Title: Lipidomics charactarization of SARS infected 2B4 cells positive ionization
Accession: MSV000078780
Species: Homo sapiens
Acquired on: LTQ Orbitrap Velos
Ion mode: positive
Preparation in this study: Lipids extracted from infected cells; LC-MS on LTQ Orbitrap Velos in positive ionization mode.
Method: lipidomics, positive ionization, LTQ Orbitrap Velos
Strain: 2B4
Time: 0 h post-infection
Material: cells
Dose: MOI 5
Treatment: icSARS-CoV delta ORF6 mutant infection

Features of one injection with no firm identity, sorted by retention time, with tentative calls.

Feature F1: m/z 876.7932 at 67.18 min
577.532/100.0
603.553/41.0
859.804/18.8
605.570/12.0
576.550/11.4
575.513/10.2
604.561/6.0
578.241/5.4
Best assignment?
The ion is C55H106NO6+. A better scan would help confirm this.

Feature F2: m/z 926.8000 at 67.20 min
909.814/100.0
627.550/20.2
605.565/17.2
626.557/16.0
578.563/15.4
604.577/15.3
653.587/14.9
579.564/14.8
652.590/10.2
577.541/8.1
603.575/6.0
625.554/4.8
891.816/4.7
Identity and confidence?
Best ion formula, uncertain: C59H106NO6+. What was isolated is the M+2 isotope of that ion.

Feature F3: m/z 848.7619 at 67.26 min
549.520/100.0 "C36H69O3+"
603.559/38.8
577.551/17.8 "C38H73O3+"
831.794/17.1
575.542/15.0
Annotation?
Likely formula C53H98O6 ([M+NH4]+, ion C53H102NO6+). Class: Glycerolipids. A better scan would help confirm this.

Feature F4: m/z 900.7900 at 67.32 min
883.792/100.0 "C57H105NO5+•"
579.554/49.6
578.545/49.6 "C37H72NO3+"
627.554/20.1
577.573/16.8
601.529/16.4
626.527/14.3
600.525/7.2
865.801/5.6
603.552/4.9 "C36H75O6+"
553.538/4.6
552.548/4.4 "C39H70N+"
What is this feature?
Best ion formula, uncertain: C57H106NO6+. A better scan would help confirm this.

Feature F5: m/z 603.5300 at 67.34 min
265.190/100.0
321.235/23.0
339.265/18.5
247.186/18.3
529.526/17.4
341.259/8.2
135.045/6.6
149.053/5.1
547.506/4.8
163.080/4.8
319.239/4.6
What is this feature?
Best ion formula, uncertain: C39H71O4+. A better scan would help confirm this. Much of the strong signal is not assigned to this ion.

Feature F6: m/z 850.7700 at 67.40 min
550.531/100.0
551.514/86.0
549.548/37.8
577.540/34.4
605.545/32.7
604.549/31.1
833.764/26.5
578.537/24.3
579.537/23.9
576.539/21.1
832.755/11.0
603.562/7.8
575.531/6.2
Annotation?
The ion is C53H102NO6+. What was isolated is the M+2 isotope of that ion.

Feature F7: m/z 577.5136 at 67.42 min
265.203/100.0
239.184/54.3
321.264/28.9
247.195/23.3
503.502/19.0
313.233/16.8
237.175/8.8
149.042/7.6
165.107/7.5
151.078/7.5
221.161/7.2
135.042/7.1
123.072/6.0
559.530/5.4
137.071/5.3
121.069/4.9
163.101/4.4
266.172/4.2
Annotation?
The ion is C37H69O4+. A better scan would help confirm this.

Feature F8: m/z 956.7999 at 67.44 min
956.810/100.0 "precursor"
674.521/25.0 "C45H70O4+•"
939.802/17.1
611.511/14.6
673.558/13.0 "C42H75NO5+•"
626.580/11.7
625.531/7.8 "C45H69O+"
609.591/5.1 "C43H77O+"
699.607/3.5
675.548/2.3
604.605/1.8
652.614/1.7
697.591/1.6
938.933/1.1
651.564/1.1 "C44H75O3+"
627.632/1.0
Best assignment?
Best ion formula, uncertain: C63H106NO5+. A better scan would help confirm this.

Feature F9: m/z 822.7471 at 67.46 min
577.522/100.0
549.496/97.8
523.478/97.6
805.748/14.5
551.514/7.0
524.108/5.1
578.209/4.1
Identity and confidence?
The ion is C51H100NO6+.

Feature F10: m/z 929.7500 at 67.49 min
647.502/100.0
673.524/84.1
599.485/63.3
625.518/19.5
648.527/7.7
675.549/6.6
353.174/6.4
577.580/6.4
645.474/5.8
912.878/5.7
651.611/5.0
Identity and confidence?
The ion is C59H102NaO6+. A better scan would help confirm this.

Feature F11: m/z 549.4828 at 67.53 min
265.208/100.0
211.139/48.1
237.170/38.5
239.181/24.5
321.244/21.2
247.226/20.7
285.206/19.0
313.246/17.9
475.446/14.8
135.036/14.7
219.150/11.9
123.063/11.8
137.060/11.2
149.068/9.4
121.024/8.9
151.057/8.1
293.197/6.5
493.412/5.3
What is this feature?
Best ion formula, uncertain: C35H65O4+. A better scan would help confirm this.

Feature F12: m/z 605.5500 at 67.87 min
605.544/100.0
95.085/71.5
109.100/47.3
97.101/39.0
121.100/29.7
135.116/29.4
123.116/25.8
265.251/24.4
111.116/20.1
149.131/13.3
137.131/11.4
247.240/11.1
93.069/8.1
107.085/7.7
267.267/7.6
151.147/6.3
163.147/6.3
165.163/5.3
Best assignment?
Low-mass fragments fit 165.163 C12H21+, 163.147 C12H19+, 151.147 C11H19+, 149.131 C11H17+, 137.131 C10H17+, 135.116 C10H15+, 123.116 C9H15+, 121.100 C9H13+, 111.116 C8H15+, 109.100 C8H13+, 107.085 C8H11+, 97.101 C7H13+, 95.085 C7H11+, 93.069 C7H9+.

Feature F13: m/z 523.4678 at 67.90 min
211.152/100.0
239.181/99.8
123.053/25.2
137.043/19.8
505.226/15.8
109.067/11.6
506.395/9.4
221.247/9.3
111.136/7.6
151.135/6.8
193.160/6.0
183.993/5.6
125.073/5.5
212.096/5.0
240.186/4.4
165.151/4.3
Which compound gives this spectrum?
The ion is C33H63O4+. A better scan would help confirm this.

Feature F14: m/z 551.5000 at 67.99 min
551.499/100.0 "precursor"
95.085/96.6 "C7H11+"
109.100/68.8 "C8H13+"
123.116/39.7 "C9H15+"
97.101/31.8 "C7H13+"
239.235/27.5 "C16H31O+"
137.131/18.1 "C10H17+"
111.116/12.3 "C8H15+"
495.262/9.8
439.199/8.8
151.147/7.5 "C11H19+"
221.225/7.0 "C16H29+"
165.163/5.5 "C12H21+"
125.132/4.8 "C9H17+"
Annotation?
The ion is C35H67O4+.

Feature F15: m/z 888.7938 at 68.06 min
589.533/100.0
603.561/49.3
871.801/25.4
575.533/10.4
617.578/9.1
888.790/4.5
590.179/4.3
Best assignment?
Best ion formula, uncertain: C56H106NO6+.
